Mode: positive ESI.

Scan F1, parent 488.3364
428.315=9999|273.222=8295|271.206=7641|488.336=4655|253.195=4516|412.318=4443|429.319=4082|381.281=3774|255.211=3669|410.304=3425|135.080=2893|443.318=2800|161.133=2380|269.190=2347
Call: Tentatively CC(=O)OC1CCC2(C)C(CCC3C2CCC2(C)C3CC3OC4(OCC(C)CC4=NO)C(C)C32)C1 or a related isomer (C29H45NO5, [M+H]+). Class: Steroids and steroid derivatives. Retention time: 263 s.
Peaks: 135.080 C9H11O+; 161.133 C12H17+; 253.195 C19H25+; 255.211 C19H27+; 269.190 C19H25O+; 271.206 C19H27O+; 273.222 C19H29O+; 381.281 C26H37O2+; 410.304 C27H40NO2+ (C2H6O3 lost); 428.315 C27H42NO3+ (C2H4O2 lost); 443.318 C28H43O4+ (CH3NO lost); 488.336 C29H46NO5+ (precursor)
Candidates for C29H45NO5 [M+H]+, with the chance of each: 8% CC(=O)OC1CCC2(C)C(CCC3C2CCC2(C)C3CC3OC4(OCC(C)CC4=NO)C(C)C32)C1; 4% CC(=O)OC1CCC2(C)C(CCC3C2CCC2(C)C3CC3OC4(CC(C)CO4)C(=NO)C(C)C32)C1; 88% not listed

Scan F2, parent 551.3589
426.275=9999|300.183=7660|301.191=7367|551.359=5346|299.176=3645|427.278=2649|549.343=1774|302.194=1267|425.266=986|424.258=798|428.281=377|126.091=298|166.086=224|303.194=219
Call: Best ion formula, uncertain: C32H47N4O4+. Retention time: 264 s.
Peaks: 299.176 C18H23N2O2+; 301.191 C18H25N2O2+; 424.258 C25H34N3O3+; 425.266 C27H37O4+; 551.359 C32H47N4O4+ (precursor)

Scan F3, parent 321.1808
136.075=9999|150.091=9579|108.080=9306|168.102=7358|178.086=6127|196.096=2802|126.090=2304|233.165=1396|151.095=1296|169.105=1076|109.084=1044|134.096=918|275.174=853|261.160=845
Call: Likely formula C17H24N2O4 ([M+H]+, ion C17H25N2O4+). Retention time: 226 s.
Peaks: 108.080 C7H10N+; 126.090 C7H12NO+; 134.096 C9H12N+; 136.075 C8H10NO+; 150.091 C9H12NO+; 168.102 C9H14NO2+; 178.086 C10H12NO2+; 196.096 C10H14NO3+; 233.165 C14H21N2O+ (C3H4O3 lost); 261.160 C15H21N2O2+ (C2H4O2 lost); 275.174 C16H23N2O2+ (CH2O2 lost)

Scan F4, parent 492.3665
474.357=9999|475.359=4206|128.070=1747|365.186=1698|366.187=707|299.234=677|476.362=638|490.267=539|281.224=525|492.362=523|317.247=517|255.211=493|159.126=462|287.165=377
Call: Likely formula C29H49NO5 ([M+H]+, ion C29H50NO5+). Class: Steroids and steroid derivatives. Retention time: 222 s.
Peaks: 128.070 C6H10NO2+; 255.211 C19H27+; 299.234 C21H31O+; 317.247 C21H33O2+; 474.357 C29H48NO4+ (H2O lost); 492.362 C29H50NO5+ (precursor)

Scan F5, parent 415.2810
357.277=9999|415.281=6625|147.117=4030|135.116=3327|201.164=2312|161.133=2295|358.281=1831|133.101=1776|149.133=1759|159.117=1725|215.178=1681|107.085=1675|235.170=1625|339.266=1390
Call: Likely ChenoDeoxyCholic acid, CC(CCC(=O)O)C1CCC2C3C(O)CC4CC(O)CCC4(C)C3CCC12C or a close isomer (C24H40O4, [M+Na]+). Class: Steroids and steroid derivatives. Retention time: 344 s.
Peaks: 107.085 C8H11+; 133.101 C10H13+; 147.117 C11H15+; 149.133 C11H17+; 159.117 C12H15+; 161.133 C12H17+; 201.164 C15H21+; 235.170 C15H23O2+; 415.281 C24H40NaO4+ (precursor)
Candidates for C24H40O4 [M+Na]+, with the chance of each: 30% Deoxycholic acid, CC(CCC(=O)O)C1CCC2C3CCC4CC(O)CCC4(C)C3CC(O)C12C; 7% CC(CCC(=O)O)C1CCC2C3CCC4CC(O)CCC4(C)C3C(O)CC12C; 7% ChenoDeoxyCholic acid, CC(CCC(=O)O)C1CCC2C3C(O)CC4CC(O)CCC4(C)C3CCC12C; 56% not listed

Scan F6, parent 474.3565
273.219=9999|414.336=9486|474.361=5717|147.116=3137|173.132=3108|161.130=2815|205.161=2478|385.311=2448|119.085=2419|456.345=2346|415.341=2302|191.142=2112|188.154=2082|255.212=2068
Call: Best ion formula, uncertain: C29H48NO4+. Retention time: 294 s.
Peaks: 119.085 C9H11+; 147.116 C11H15+; 173.132 C13H17+; 191.142 C13H19O+; 255.212 C19H27+; 273.219 C19H29O+; 385.311 C26H41O2+ (C3H7NO2 lost); 414.336 C27H44NO2+ (C2H4O2 lost); 456.345 C29H46NO3+ (H2O lost); 474.361 C29H48NO4+ (precursor)

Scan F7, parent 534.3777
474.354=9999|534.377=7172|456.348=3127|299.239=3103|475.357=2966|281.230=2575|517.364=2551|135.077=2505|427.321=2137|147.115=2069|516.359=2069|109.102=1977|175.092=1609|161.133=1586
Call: Best ion formula, uncertain: C31H52NO6+. Retention time: 256 s.

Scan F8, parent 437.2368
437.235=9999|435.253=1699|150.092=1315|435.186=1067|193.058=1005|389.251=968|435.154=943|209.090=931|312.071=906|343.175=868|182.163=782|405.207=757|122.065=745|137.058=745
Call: The ion is C18H38NaO10+. Another ion of the same compound would help confirm this. Retention time: 191 s.

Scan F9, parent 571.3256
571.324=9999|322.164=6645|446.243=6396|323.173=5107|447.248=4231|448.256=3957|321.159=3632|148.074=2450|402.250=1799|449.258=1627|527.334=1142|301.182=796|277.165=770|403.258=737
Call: Best ion formula, uncertain: C32H44N4NaO4+. Retention time: 259 s.
Peaks: 447.248 C27H36NaO4+; 527.334 C31H44N4NaO2+ (CO2 lost); 571.324 C32H44N4NaO4+ (precursor)

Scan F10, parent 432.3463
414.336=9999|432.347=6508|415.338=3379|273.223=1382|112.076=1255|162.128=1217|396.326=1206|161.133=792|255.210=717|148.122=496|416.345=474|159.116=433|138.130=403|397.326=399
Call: Tentatively CC1CNC2C(C)C3C(CC4C5CCC6CC(O)CCC6(C)C5CCC43C)OC2(O)C1 or a related isomer (C27H45NO3, [M+H]+). Class: Steroids and steroid derivatives. Retention time: 263 s.
Peaks: 112.076 C6H10NO+; 159.116 C12H15+; 161.133 C12H17+; 162.128 C11H16N+; 255.210 C19H27+; 273.223 C19H29O+; 396.326 C27H42NO+ (2 H2O lost); 414.336 C27H44NO2+ (H2O lost); 432.347 C27H46NO3+ (precursor)
Candidates for C27H45NO3 [M+H]+, with the chance of each: 18% CC1CNC2C(C)C3C(CC4C5CCC6CC(O)CCC6(C)C5CCC43C)OC2(O)C1; 6% CC1CNC2(CC1O)OC1CC3C4CCC5CC(O)CCC5(C)C4CCC3(C)C1C2C; 3% Peimine, CC1CCC2N(C1)CC1C3CC4C(CC(O)C5CC(O)CCC54C)C3CCC1C2(C)O; 73% not listed

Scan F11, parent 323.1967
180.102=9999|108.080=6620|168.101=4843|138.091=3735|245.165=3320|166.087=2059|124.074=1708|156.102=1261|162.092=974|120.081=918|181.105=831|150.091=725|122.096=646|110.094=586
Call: Best ion formula, uncertain: C17H27N2O4+. Retention time: 218 s.
Peaks: 108.080 C7H10N+; 120.081 C8H10N+; 122.096 C8H12N+; 138.091 C8H12NO+; 150.091 C9H12NO+; 156.102 C8H14NO2+; 162.092 C10H12NO+; 166.087 C9H12NO2+; 168.101 C9H14NO2+; 180.102 C10H14NO2+; 245.165 C15H21N2O+ (C2H6O3 lost)

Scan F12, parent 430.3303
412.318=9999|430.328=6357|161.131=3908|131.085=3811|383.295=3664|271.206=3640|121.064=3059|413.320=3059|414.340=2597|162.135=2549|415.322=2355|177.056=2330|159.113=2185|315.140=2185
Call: Best ion formula, uncertain: C27H44NO3+. Retention time: 271 s.

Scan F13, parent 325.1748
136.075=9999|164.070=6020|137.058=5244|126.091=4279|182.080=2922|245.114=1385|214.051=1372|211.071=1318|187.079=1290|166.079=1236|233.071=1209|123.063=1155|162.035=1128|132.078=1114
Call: Best ion formula, uncertain: C16H25N2O5+. This spectrum alone may not be enough to confirm it. Retention time: 202 s.
Peaks: 126.091 C7H12NO+; 136.075 C8H10NO+; 137.058 C8H9O2+; 164.070 C9H10NO2+; 182.080 C9H12NO3+; 211.071 C9H11N2O4+

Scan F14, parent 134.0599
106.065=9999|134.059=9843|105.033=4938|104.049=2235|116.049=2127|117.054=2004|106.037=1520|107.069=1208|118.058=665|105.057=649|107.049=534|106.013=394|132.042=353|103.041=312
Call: Likely formula C8H7NO ([M+H]+, ion C8H8NO+). Retention time: 200 s.
Peaks: 104.049 C7H6N+ (CH2O lost); 105.033 C7H5O+ (CH3N lost); 106.065 C7H8N+ (CO lost); 107.049 C7H7O+ (HCN lost); 116.049 C8H6N+ (H2O lost); 134.059 C8H8NO+ (precursor)
Candidates for C8H7NO [M+H]+, with the chance of each: 22% 2-Oxindole, O=C1Cc2ccccc2N1; 6% 5-hydroxyindole, Oc1ccc2[nH]ccc2c1; 4% 2H-1,2-benzoxazine, C1=Cc2ccccc2ON1; 3% 4-Hydroxyindole, Oc1cccc2[nH]ccc12; 65% not listed

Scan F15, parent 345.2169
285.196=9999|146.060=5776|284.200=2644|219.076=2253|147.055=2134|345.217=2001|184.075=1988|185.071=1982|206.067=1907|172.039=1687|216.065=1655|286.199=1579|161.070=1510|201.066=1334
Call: Likely formula C20H28N2O3 ([M+H]+, ion C20H29N2O3+). Retention time: 323 s.
Peaks: 146.060 C9H8NO+; 147.055 C8H7N2O+; 161.070 C9H9N2O+; 172.039 C10H6NO2+; 184.075 C12H10NO+; 185.071 C11H9N2O+; 201.066 C11H9N2O2+; 216.065 C12H10NO3+; 219.076 C11H11N2O3+; 284.200 C19H26NO+ (CH3NO2 lost); 285.196 C18H25N2O+ (C2H4O2 lost); 345.217 C20H29N2O3+ (precursor)

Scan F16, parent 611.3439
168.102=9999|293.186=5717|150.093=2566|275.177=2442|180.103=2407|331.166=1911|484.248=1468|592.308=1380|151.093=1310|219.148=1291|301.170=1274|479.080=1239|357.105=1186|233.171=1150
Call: Likely formula C33H46N4O7 ([M+H]+, ion C33H47N4O7+). Class: Tetrapyrroles and derivatives. This scan alone may not settle the call. Retention time: 280 s.
Peaks: 150.093 C9H12NO+; 168.102 C9H14NO2+; 180.103 C10H14NO2+; 219.148 C13H19N2O+; 293.186 C16H25N2O3+; 357.105 C18H17N2O6+

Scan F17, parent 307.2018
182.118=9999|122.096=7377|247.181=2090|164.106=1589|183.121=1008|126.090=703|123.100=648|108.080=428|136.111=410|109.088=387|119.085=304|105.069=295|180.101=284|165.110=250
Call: Best ion formula, uncertain: C17H27N2O3+. Retention time: 251 s.
Peaks: 108.080 C7H10N+; 122.096 C8H12N+; 126.090 C7H12NO+; 136.111 C9H14N+; 164.106 C10H14NO+; 182.118 C10H16NO2+; 247.181 C15H23N2O+ (C2H4O2 lost)

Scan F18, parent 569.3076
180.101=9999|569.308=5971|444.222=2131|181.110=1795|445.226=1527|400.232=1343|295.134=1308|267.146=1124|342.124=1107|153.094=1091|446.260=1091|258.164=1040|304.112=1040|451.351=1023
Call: Likely formula C32H42N4O4 ([M+Na]+, ion C32H42N4NaO4+). Another ion of the same compound would help confirm this. Retention time: 299 s.
Peaks: 295.134 C19H19O3+; 304.112 C23H14N+; 444.222 C25H31N3NaO3+; 569.308 C32H42N4NaO4+ (precursor)

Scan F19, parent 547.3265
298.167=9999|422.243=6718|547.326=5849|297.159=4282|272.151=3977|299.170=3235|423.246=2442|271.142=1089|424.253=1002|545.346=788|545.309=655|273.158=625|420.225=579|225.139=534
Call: Best ion formula, uncertain: C32H43N4O4+. Class: Tetrapyrroles and derivatives. This scan alone may not settle the call. Retention time: 245 s.
Peaks: 225.139 C15H17N2+; 297.159 C18H21N2O2+; 420.225 C25H30N3O3+; 547.326 C32H43N4O4+ (precursor)

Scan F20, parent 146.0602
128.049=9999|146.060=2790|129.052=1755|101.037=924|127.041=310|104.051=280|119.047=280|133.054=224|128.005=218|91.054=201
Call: The ion is C9H8NO+. This scan alone may not settle the call. Retention time: 203 s.
Peaks: 101.037 C8H5+ (CH3NO lost); 128.049 C9H6N+ (H2O lost); 146.060 C9H8NO+ (precursor)

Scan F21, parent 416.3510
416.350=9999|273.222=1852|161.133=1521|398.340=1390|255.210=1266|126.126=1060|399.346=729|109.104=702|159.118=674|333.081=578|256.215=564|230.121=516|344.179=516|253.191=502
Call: [M+H]+ of C27H45NO2; best candidate, uncertain: Tomatidine, CC1CCC2(NC1)OC1CC3C4CCC5CC(O)CCC5(C)C4CCC3(C)C1C2C. Retention time: 296 s.

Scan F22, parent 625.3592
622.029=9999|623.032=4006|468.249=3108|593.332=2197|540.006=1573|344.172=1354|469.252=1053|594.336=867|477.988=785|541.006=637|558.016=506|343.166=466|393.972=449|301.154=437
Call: The ion is C34H49N4O7+. This scan alone may not settle the call. Some main peaks are unassigned, so the spectrum may be mixed. Retention time: 228 s.

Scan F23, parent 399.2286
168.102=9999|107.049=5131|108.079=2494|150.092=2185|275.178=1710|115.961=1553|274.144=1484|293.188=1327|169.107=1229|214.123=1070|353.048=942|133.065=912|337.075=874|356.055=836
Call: Likely formula C23H30N2O4 ([M+H]+, ion C23H31N2O4+). Retention time: 266 s.
Peaks: 107.049 C7H7O+; 133.065 C9H9O+; 150.092 C9H12NO+; 168.102 C9H14NO2+; 214.123 C14H16NO+; 274.144 C16H20NO3+

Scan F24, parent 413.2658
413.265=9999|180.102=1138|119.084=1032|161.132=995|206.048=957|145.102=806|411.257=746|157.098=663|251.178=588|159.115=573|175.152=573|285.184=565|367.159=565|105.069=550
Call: The ion is C24H38NaO4+. Another ion of the same compound would help confirm this. Retention time: 326 s.

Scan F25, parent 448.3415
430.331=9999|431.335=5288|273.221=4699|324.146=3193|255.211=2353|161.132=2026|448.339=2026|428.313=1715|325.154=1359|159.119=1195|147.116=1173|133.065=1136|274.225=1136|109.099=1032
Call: Best ion formula, uncertain: C27H46NO4+. Class: Steroids and steroid derivatives. Retention time: 233 s.
Peaks: 133.065 C9H9O+; 147.116 C11H15+; 161.132 C12H17+; 255.211 C19H27+; 273.221 C19H29O+; 430.331 C27H44NO3+ (H2O lost); 448.339 C27H46NO4+ (precursor)

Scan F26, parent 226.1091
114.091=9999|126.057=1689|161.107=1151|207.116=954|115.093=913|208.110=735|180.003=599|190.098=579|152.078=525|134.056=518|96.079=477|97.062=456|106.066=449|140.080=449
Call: Best ion formula, uncertain: C11H16NO4+. This scan alone may not settle the call. Retention time: 179 s.
Peaks: 96.079 C6H10N+; 106.066 C7H8N+; 114.091 C6H12NO+

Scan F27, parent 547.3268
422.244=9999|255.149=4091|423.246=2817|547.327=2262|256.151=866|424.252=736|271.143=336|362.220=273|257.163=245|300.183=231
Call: Likely formula C32H42N4O4 ([M+H]+, ion C32H43N4O4+). Class: Tetrapyrroles and derivatives. Retention time: 299 s.
Peaks: 255.149 C16H19N2O+; 547.327 C32H43N4O4+ (precursor)

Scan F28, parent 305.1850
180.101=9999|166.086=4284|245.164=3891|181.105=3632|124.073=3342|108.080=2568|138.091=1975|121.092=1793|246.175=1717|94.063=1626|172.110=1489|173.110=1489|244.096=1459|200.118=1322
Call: The ion is C17H25N2O3+. This scan alone may not settle the call. Retention time: 212 s.
Peaks: 108.080 C7H10N+; 138.091 C8H12NO+; 166.086 C9H12NO2+; 172.110 C12H14N+; 180.101 C10H14NO2+; 245.164 C15H21N2O+ (C2H4O2 lost)

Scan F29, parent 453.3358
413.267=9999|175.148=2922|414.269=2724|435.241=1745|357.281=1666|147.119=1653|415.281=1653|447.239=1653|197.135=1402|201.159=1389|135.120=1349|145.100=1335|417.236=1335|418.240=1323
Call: Best ion formula, uncertain: C30H45O3+. This scan alone may not settle the call. Some main peaks are unassigned, so the spectrum may be mixed. Retention time: 331 s.

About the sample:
Species: Homo sapiens
Mass spectrometer: maXis
This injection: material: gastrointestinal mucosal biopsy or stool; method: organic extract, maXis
Title: Human dataset
Keywords: Human, Gastrointestinal tract
